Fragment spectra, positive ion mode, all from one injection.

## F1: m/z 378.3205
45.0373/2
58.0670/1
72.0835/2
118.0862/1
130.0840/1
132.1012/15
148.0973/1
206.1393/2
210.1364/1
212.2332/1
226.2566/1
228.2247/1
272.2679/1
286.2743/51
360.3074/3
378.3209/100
C20H44NO5+; most likely C20H44NO5 as [M]+. No structure assigned. This scan alone may not settle the call. Estimated probability 0.72. It comes off at 350 s.
Peak formulas, by exact mass: 132.1012 C6H14NO2+; 286.2743 C17H36NO2+ loss of C3H8O3; 378.3209 C20H44NO5+ (precursor)
Possible structures for C20H44NO5 [M]+ (probability): CCCCCCCCCCCC[N+](CCO)(CC(O)CO)CC(O)CO (in silico) 0.13; other 0.87

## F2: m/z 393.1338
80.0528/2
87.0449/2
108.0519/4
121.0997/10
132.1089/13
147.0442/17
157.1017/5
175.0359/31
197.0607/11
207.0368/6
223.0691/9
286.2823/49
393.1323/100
Tentative composition C21H22NaO6+. Another ion of the same compound would help confirm this. It comes off at 350 s.

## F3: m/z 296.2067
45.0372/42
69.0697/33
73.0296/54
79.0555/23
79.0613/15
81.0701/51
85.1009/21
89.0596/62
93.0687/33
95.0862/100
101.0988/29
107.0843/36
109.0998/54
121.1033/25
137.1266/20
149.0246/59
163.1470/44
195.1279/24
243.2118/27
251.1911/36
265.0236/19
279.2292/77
Fragments with one fitting formula: 95.0862 C7H11+, 89.0596 C4H9O2+, 85.1009 C6H13+, 81.0701 C6H9+, 73.0296 C3H5O2+, 69.0697 C5H9+. Commonly read as 89.0596 (polyethylene glycol unit), though other structures fit. It comes off at 350 s.

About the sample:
Source given for the study: unidentified soil organisms
Mass spectrometer: TripleTOF 5600
Run details: method: positive mode, TripleTOF 5600; material: soil
Dataset: Nitrogen deposition soil samples
MassIVE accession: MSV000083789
